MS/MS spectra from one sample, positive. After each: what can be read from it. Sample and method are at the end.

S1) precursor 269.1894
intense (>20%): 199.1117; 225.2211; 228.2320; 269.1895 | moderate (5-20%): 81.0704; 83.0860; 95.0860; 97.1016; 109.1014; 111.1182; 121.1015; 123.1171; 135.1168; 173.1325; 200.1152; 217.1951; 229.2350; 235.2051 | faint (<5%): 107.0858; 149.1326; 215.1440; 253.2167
Best ion formula, uncertain: C19H25O+. A better scan would help confirm this. (p = 0.75). tR 5.5 min.

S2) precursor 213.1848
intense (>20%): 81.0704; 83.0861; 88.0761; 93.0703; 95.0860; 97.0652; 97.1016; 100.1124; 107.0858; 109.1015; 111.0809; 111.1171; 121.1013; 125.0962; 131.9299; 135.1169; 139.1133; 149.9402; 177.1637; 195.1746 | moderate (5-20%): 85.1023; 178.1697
Precursor loses H2O to 195.1746, 2 H2O to 177.1637. Main product ions: 177.1637 C13H21+, 135.1169 C10H15+, 97.1016 C7H13+, 95.0860 C7H11+, 83.0861 C6H11+, 81.0704 C6H9+. Tentatively delta-Tridecalactone, CCCCCCCCC1CCCC(=O)O1 or a related isomer (C13H24O2, [M+H]+). (p = 0.58). tR 5.5 min.

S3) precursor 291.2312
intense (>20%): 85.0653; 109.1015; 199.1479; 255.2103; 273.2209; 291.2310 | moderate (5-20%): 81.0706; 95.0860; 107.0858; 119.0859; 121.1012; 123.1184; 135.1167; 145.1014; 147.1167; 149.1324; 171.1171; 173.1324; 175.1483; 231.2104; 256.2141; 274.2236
Precursor loses H2O to 273.2209, 2 H2O to 255.2103, C2H4O2 to 231.2104. Ion C19H31O2+, likely [M+H]+ of C19H30O2; structure open. (p = 0.99). tR 5.5 min.
Candidates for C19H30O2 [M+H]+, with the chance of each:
  androst-5-en-3beta,17beta-diol, CC12CCC(O)CC1=CCC1C2CCC2(C)C(O)CCC12, p=22%
  CC12CC(=O)CC1CCC1C2CCC2(C)C1CCC2(C)O, p=9%
  CC(=O)C1(C)CCC2C(CC=C3CC(O)CCC32C)C1C, p=9%
  CC12CCCC1C1CCC3CC(O)CCC3(C)C1CC2=O, p=9%
  CC(=O)C1CCC2=C(CCC3C2(C)CCC(O)C3(C)C)C1, p=7%
  other, p=44%

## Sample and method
Listed for the study as a whole: Homo sapiens, environmental samples
Instrument: Orbitrap (Q-Exactive)
Preparation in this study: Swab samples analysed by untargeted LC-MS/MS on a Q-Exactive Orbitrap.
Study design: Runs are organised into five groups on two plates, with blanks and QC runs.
Material: swab
Repository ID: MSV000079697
